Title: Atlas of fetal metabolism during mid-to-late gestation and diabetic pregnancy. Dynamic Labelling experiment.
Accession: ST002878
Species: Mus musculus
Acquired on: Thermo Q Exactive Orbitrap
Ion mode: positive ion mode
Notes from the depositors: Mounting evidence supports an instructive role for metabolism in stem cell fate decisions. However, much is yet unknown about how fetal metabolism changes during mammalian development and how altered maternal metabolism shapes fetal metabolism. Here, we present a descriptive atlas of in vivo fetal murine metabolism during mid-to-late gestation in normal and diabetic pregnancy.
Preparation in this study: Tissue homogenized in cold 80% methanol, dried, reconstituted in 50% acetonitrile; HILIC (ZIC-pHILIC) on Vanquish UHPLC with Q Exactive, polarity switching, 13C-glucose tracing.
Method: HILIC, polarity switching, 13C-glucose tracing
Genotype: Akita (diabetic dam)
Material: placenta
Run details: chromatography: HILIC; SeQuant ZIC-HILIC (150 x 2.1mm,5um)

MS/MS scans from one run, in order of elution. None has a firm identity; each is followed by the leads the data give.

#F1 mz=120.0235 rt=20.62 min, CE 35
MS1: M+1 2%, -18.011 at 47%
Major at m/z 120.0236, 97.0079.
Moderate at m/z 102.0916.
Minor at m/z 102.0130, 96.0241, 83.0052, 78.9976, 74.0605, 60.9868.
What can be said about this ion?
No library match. Formula: undetermined. Losses from the precursor: H2O to 102.0130.

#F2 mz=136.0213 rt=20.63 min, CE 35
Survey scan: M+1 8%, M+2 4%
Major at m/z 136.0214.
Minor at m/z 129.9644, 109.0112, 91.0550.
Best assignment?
Tentative composition C7H6NS+.

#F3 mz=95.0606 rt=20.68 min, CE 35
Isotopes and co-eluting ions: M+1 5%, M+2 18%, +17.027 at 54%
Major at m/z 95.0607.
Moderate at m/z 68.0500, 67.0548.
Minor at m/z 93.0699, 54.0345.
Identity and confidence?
C5H7N2+; most likely C5H6N2 as [M+H]+. No structure assigned.

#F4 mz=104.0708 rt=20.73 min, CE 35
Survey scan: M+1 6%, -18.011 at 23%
Major at m/z 104.0707 [C4H10NO2+ (precursor)], 86.0606 [C4H8NO+], 58.0658 [C3H8N+].
Moderate at m/z 57.0343 [C3H5O+].
What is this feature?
Tentatively 3-aminoisobutanoic acid, CC(CN)C(=O)O or a related isomer (C4H9NO2, [M+H]+).
Ranked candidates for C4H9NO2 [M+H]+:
  3-aminoisobutanoic acid, CC(CN)C(=O)O (50%)
  not listed (50%)

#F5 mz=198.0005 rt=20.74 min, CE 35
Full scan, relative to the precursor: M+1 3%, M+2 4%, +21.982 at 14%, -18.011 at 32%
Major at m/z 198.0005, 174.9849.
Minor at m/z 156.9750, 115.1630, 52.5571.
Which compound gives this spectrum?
Likely inorganic or metal-containing ion. This scan alone may not settle the call.

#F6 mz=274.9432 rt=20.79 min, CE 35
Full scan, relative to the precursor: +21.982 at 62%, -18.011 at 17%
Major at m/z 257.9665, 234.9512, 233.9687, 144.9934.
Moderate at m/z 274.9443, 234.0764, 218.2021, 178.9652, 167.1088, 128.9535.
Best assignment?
Likely inorganic or metal-containing ion.

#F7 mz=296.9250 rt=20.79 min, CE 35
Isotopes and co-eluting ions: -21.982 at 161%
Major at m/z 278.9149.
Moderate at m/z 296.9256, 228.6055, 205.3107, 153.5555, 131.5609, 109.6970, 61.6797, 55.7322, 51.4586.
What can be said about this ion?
Tentative composition C5H7NaO7PS2+. This scan alone may not settle the call. Much of the strong signal is not assigned to this ion.

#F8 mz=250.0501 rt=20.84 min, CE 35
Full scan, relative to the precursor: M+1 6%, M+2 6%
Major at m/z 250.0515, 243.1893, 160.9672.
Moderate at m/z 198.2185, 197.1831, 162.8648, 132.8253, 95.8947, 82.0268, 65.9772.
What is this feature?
Likely inorganic or metal-containing ion.

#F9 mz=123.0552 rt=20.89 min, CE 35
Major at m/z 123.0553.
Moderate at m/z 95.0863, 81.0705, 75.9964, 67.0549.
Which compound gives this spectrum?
Composition C6H7N2O+; not identified further. This scan alone may not settle the call. The spectrum may be mixed.

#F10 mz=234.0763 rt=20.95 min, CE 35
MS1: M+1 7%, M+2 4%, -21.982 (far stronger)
Major at m/z 144.9927 [C3H6NaO3S+].
Moderate at m/z 234.0763 [C7H17NNaO4S+ (precursor)], 186.0194, 112.0734 [C4H11NNaO+].
Minor at m/z 163.0034.
What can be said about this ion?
[M+Na]+ of C7H17NO4S; best candidate, uncertain: C[N+](C)(CCO)CCCS(=O)(=O)[O-].
Ranked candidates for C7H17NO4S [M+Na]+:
  C[N+](C)(CCO)CCCS(=O)(=O)[O-] (53%)
  not listed (47%)

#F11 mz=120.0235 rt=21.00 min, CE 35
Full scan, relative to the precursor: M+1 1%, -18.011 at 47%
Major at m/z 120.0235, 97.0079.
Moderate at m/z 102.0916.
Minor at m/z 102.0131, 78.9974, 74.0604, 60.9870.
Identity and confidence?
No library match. Formula: undetermined.

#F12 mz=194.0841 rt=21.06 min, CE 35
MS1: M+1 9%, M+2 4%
Major at m/z 194.0843 [C7H16NO3S+ (precursor)], 72.0813 [C4H10N+].
Moderate at m/z 123.0110 [C3H7O3S+].
Minor at m/z 164.0377 [C5H10NO3S+], 147.0801, 141.0210, 71.0735.
What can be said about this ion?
Tentative composition C7H16NO3S+.

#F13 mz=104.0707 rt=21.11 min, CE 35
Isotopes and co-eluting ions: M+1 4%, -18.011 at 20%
Major at m/z 104.0710 [C4H10NO2+ (precursor)], 86.0606 [C4H8NO+], 58.0659 [C3H8N+].
Moderate at m/z 97.0081, 81.9611, 57.0342 [C3H5O+].
Identity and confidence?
C4H10NO2+; most likely C4H9NO2 as [M+H]+. No structure assigned.
Ranked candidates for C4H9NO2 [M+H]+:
  3-aminoisobutanoic acid, CC(CN)C(=O)O (27%)
  not listed (73%)

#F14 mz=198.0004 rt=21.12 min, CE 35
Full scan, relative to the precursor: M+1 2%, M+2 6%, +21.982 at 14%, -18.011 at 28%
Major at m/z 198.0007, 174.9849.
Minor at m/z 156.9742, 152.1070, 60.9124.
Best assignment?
Likely inorganic or metal-containing ion. This scan alone may not settle the call.

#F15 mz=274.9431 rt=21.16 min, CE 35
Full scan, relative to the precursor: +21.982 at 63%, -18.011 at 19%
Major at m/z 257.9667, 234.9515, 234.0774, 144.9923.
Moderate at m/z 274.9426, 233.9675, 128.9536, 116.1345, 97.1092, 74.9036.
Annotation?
Likely inorganic or metal-containing ion.

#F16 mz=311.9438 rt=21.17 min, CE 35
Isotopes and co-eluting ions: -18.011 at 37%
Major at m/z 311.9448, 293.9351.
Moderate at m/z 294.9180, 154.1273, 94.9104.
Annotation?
Likely inorganic or metal-containing ion.

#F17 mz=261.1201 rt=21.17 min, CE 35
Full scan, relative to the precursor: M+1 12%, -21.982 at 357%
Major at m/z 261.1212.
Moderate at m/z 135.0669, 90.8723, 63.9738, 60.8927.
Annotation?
Composition C12H18N2NaO3+; not identified further. This ion alone may not settle the call.

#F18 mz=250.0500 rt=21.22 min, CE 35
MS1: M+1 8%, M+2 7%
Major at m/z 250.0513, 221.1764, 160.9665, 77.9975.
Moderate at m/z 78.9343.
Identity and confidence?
Composition C7H17KNO4S+; not identified further. This ion alone may not settle the call.

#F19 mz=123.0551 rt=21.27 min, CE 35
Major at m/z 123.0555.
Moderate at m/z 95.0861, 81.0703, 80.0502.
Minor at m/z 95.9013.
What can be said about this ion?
Tentative composition C6H7N2O+. The spectrum may be mixed.

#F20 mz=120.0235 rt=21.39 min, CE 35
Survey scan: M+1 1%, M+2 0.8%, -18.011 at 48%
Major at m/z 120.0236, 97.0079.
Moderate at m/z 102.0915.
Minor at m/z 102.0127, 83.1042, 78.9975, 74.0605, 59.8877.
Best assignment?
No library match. Formula: undetermined. Losses from the precursor: H2O to 102.0127.

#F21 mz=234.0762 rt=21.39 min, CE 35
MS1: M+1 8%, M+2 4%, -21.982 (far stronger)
Major at m/z 144.9927 [C3H6NaO3S+].
Moderate at m/z 234.0762 [C7H17NNaO4S+ (precursor)], 186.0189, 112.0734 [C4H11NNaO+].
Best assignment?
[M+Na]+ of C7H17NO4S; best candidate, uncertain: C[N+](C)(CCO)CCCS(=O)(=O)[O-].
Ranked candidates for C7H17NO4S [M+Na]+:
  C[N+](C)(CCO)CCCS(=O)(=O)[O-] (53%)
  not listed (47%)

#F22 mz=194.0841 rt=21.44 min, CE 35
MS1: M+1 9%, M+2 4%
Major at m/z 194.0843 [C7H16NO3S+ (precursor)], 72.0813 [C4H10N+].
Moderate at m/z 123.0110 [C3H7O3S+], 71.0735.
Minor at m/z 164.0373 [C5H10NO3S+], 148.1115, 147.0803, 141.0213.
Which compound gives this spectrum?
Tentative composition C7H16NO3S+.

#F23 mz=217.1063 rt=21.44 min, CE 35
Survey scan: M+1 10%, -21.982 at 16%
Major at m/z 155.0703 [C8H11O3+], 111.0443 [C6H7O2+].
Moderate at m/z 217.1078 [C10H17O5+ (precursor)], 173.0797, 129.0553 [C6H9O3+], 127.0752 [C7H11O2+], 101.0603 [C5H9O2+], 90.8760, 89.0602 [C4H9O2+], 83.0497 [C5H7O+].
Best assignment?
Tentatively Lactone G (AA-DEG), O=C1CCCCC(=O)OCCOCCO1 or a related isomer (C10H16O5, [M+H]+).
Ranked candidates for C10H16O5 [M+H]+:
  Lactone G (AA-DEG), O=C1CCCCC(=O)OCCOCCO1 (31%)
  not listed (69%)

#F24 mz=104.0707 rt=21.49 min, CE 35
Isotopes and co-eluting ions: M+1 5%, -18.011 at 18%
Major at m/z 104.0706 [C4H10NO2+ (precursor)], 86.0606 [C4H8NO+], 58.0657 [C3H8N+].
Moderate at m/z 97.0082.
What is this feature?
Tentative composition C4H10NO2+.
Ranked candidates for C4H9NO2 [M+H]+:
  1-amino-1-hydroxybutan-2-one, CCC(=O)C(N)O (22%)
  not listed (78%)

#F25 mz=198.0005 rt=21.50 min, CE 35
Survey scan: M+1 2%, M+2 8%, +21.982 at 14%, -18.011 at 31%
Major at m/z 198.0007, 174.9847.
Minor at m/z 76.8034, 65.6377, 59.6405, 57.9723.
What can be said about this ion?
Likely inorganic or metal-containing ion. This scan alone may not settle the call.

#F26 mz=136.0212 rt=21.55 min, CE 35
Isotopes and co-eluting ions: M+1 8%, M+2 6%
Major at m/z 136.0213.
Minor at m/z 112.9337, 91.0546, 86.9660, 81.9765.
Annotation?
Tentative composition C7H6NS+.

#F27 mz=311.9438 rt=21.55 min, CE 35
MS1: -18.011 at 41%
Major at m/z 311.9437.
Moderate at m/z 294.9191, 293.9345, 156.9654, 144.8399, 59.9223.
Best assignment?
Likely inorganic or metal-containing ion.

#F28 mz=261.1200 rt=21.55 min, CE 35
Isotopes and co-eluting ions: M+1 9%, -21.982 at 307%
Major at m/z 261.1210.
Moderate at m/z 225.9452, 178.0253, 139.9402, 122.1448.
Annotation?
Composition C12H18N2NaO3+; not identified further. This ion alone may not settle the call. Much of the strong signal is not assigned to this ion.

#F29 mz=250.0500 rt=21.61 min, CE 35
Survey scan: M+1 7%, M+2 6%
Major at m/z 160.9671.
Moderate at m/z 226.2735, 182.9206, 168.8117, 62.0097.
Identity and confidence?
Likely inorganic or metal-containing ion.

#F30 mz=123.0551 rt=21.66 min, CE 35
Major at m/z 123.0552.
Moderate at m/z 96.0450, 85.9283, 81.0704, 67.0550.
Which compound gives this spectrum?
Tentative composition C6H7N2O+. The spectrum may be mixed.

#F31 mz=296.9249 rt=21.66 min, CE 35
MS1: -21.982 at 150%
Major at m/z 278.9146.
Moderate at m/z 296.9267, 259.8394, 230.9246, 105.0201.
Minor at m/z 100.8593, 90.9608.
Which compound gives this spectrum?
Likely inorganic or metal-containing ion.

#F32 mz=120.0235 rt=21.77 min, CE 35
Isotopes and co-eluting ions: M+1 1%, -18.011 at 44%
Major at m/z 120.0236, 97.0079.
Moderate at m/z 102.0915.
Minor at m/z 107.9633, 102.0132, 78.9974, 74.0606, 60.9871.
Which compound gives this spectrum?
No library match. Formula: undetermined.

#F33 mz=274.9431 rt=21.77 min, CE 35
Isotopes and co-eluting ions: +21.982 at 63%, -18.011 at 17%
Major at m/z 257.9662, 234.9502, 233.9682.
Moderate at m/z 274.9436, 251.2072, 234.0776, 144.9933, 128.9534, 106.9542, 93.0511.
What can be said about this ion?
Likely inorganic or metal-containing ion.

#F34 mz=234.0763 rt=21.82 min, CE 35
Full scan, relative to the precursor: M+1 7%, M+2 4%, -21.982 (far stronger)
Major at m/z 144.9927 [C3H6NaO3S+].
Moderate at m/z 234.0759 [C7H17NNaO4S+ (precursor)], 186.0192, 112.0734 [C4H11NNaO+].
Minor at m/z 163.0032.
Which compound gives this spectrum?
[M+Na]+ of C7H17NO4S; best candidate, uncertain: C[N+](C)(CCO)CCCS(=O)(=O)[O-].
Ranked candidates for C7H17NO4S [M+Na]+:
  C[N+](C)(CCO)CCCS(=O)(=O)[O-] (53%)
  not listed (47%)
